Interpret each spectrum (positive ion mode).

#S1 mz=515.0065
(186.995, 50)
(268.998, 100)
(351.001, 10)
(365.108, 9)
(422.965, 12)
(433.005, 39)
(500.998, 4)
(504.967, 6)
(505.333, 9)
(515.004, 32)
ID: Probably not a sample metabolite as such: salt cluster ion, C12H18O12Na7+. Elutes at 24 s.

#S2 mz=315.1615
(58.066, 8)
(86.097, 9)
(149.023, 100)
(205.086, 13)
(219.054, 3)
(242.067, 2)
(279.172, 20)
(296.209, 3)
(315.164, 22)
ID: Best ion formula, uncertain: C19H24ClN2+. Much of the strong signal is not assigned to this ion. Elutes at 6 s.

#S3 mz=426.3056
(101.059, 43) C5H9O2+
(175.133, 38) C9H19O3+
(307.212, 38) C15H31O6+
(309.228, 100) C15H33O6+
(324.244, 30)
(395.262, 75) C19H39O8+ (CH5N lost)
(409.269, 31)
(409.286, 53)
(412.291, 87) C19H42NO8+ (CH2 lost)
(426.303, 63) C20H44NO8+ (precursor)
ID: Best ion formula, uncertain: C20H44NO8+. This spectrum alone may not be enough to confirm it. Elutes at 9 s.

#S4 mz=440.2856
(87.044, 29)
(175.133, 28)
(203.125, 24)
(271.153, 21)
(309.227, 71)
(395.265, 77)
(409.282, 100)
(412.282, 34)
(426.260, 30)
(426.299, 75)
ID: Precursor loses CH3NO to 395.265. Low-mass fragments fit 87.044 C4H7O2+. Elutes at 9 s.

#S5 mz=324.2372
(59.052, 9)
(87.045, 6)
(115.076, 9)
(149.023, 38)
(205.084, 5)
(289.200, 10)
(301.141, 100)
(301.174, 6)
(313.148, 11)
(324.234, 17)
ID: Low-mass fragments fit 115.076 C6H11O2+, 87.045 C4H7O2+. Elutes at 52 s.

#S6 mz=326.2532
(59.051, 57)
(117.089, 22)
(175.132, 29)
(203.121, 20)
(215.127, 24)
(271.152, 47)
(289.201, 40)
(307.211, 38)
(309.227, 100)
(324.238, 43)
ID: Composition C15H36NO6+; not identified further. This scan alone may not settle the call. Much of the strong signal is not assigned to this ion. Elutes at 8 s.

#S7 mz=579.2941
(274.276, 10)
(301.140, 100) C16H22NaO4+
(314.148, 4)
(331.212, 18) C17H31O6+
(335.125, 22)
(335.302, 8)
(371.175, 7)
(371.203, 13) C17H32NaO7+
(396.258, 54)
(579.295, 10) C32H44NaO8+ (precursor)
ID: Best ion formula, uncertain: C32H44NaO8+. Elutes at 51 s.

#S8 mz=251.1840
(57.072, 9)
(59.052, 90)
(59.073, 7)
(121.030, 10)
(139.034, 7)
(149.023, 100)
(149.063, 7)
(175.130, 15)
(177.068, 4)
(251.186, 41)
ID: Best ion formula, uncertain: C12H27O5+. This scan alone may not settle the call. Much of the strong signal is not assigned to this ion. Elutes at 52 s.

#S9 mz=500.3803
(175.131, 22) C9H19O3+
(279.181, 9)
(395.262, 25)
(412.288, 24) C19H42NO8+ (C5H12O lost)
(453.304, 51)
(454.304, 49)
(470.260, 8)
(470.334, 100) C22H48NO9+ (C2H6 lost)
(483.349, 30) C24H51O9+ (NH3 lost)
(500.378, 52) C24H54NO9+ (precursor)
ID: Best ion formula, uncertain: C24H54NO9+. This spectrum alone may not be enough to confirm it. Elutes at 48 s.

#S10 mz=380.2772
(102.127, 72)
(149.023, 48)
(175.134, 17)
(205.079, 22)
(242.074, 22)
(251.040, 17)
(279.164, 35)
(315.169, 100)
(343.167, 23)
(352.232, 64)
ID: Low-mass fragments fit 102.127 C6H16N+. Elutes at 7 s.

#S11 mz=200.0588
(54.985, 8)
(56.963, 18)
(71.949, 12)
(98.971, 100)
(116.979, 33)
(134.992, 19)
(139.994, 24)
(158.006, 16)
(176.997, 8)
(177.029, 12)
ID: Probably not a sample metabolite as such: calcium adduct ion, CaC7H14NO3+. This scan alone may not settle the call. Elutes at 7 s.

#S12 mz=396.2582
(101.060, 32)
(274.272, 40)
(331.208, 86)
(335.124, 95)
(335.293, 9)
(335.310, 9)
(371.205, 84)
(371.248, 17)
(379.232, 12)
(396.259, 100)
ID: Precursor loses NH3 to 379.232. Low-mass fragments fit 101.060 C5H9O2+. Elutes at 51 s.

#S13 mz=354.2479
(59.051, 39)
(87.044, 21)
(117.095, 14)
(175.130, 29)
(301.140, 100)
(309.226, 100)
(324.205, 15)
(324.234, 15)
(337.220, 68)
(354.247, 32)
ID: Precursor loses NH3 to 337.220, CH3NO to 309.226. Low-mass fragments fit 87.044 C4H7O2+. Elutes at 52 s.

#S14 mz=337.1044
(59.062, 30)
(149.059, 45) C9H9O2+
(315.123, 13)
(318.301, 3)
(332.150, 4)
(332.211, 3)
(337.105, 100) C18H18NaO5+ (precursor)
ID: Likely Diethylene glycol dibenzoate, O=C(OCCOCCOC(=O)c1ccccc1)c1ccccc1 (C18H18O5, [M+Na]+). Class: Benzene and substituted derivatives. Another ion of the same compound would help confirm this. Elutes at 40 s.

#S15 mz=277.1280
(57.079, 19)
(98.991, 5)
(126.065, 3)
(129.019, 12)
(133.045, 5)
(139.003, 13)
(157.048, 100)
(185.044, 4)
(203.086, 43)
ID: Composition C12H21O7+; not identified further. This scan alone may not settle the call. Elutes at 31 s.

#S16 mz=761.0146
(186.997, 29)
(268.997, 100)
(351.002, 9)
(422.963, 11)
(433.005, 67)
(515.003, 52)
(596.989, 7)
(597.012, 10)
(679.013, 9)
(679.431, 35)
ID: Probably not a sample metabolite as such: salt cluster ion, C18H27O18Na10+. Elutes at 25 s.

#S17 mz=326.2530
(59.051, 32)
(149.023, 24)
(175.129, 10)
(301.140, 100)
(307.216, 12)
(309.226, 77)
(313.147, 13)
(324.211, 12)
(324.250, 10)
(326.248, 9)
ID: Best ion formula, uncertain: C15H36NO6+. This scan alone may not settle the call. Much of the strong signal is not assigned to this ion. Elutes at 52 s.

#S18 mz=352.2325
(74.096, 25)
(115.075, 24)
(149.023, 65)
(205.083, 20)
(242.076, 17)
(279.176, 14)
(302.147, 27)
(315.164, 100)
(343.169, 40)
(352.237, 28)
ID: Low-mass fragments fit 74.096 C4H12N+. Elutes at 6 s.

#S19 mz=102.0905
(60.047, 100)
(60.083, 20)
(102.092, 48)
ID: Best ion formula, uncertain: C5H12NO+. Elutes at 41 s.

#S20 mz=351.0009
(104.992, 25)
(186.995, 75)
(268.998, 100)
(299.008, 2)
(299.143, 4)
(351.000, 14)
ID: Probably not a sample metabolite as such: salt cluster ion, C8H12O8Na5+. Elutes at 23 s.

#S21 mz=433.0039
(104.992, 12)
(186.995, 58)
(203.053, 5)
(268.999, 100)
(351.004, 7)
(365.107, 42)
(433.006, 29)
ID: Probably not a sample metabolite as such: salt cluster ion, C10H15O10Na6+. Elutes at 24 s.

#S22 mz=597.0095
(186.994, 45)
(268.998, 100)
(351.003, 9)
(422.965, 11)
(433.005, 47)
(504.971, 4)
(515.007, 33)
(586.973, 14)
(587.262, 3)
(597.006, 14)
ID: Probably not a sample metabolite as such: salt cluster ion, C14H21O14Na8+. Elutes at 24 s.

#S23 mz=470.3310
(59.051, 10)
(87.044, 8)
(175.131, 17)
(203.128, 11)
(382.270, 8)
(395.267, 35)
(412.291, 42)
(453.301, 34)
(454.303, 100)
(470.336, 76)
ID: Low-mass fragments fit 87.044 C4H7O2+. Elutes at 48 s.

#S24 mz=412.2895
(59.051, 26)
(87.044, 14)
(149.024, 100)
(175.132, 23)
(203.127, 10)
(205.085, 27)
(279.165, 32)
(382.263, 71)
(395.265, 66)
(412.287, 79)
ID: Low-mass fragments fit 87.044 C4H7O2+. Elutes at 48 s.

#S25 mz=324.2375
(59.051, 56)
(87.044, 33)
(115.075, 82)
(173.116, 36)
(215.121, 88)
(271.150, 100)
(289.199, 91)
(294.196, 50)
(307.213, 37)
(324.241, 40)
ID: Precursor loses H2O + NH3 to 289.199. Low-mass fragments fit 87.044 C4H7O2+. Elutes at 8 s.

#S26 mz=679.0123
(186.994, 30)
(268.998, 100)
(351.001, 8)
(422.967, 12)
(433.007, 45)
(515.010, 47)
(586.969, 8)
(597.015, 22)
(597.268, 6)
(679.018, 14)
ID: Probably not a sample metabolite as such: salt cluster ion, C16H24O16Na9+. Elutes at 25 s.

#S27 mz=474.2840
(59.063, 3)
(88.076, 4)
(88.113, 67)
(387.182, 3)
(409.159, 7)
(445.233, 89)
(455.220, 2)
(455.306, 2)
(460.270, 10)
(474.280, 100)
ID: Low-mass fragments fit 88.113 C5H14N+, 88.076 C4H10NO+. Elutes at 32 s.

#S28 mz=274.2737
(58.070, 1)
(187.141, 1)
(212.236, 50) C14H30N+ (C2H6O2 lost)
(231.160, 3)
(249.169, 2)
(266.173, 3)
(271.118, 3)
(271.153, 33)
(271.185, 1)
(274.274, 100) C16H36NO2+ (precursor)
ID: Best ion formula, uncertain: C16H36NO2+. Elutes at 50 s.

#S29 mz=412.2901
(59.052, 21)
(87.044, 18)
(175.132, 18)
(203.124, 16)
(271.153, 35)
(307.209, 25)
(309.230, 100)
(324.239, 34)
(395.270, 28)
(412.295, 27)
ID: Low-mass fragments fit 87.044 C4H7O2+. Elutes at 8 s.

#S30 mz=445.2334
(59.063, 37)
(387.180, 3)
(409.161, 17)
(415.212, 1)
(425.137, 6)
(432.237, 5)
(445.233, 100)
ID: Composition C24H33N2O6+; not identified further. Another ion of the same compound would help confirm this. Elutes at 32 s.

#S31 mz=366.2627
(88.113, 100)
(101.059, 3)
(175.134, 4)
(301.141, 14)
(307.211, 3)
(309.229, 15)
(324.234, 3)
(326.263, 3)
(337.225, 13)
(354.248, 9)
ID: Low-mass fragments fit 88.113 C5H14N+. Candidate ion formulas, none certain: C21H36NO4+, score 0.41. Elutes at 53 s.

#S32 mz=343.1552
(149.023, 100) C8H5O3+
(163.073, 8)
(205.086, 23) C12H13O3+
(227.049, 5)
(242.076, 11)
(279.162, 23)
(279.185, 9)
(296.207, 6)
(302.142, 6)
(315.166, 85)
ID: Best ion formula, uncertain: C20H23O5+. Elutes at 6 s.

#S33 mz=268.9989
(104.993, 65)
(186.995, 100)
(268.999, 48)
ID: Probably not a sample metabolite as such: salt cluster ion, C6H9O6Na4+. Elutes at 23 s.

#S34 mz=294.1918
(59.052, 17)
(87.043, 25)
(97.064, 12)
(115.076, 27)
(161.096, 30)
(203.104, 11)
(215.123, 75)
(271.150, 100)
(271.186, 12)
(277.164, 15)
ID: Best ion formula, uncertain: C13H28NO6+. This spectrum alone may not be enough to confirm it. Much of the strong signal is not assigned to this ion. Elutes at 8 s.

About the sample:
Species: Mus musculus
Material: lipid standards
Run type: standard
Method: QTOF positive mode
Data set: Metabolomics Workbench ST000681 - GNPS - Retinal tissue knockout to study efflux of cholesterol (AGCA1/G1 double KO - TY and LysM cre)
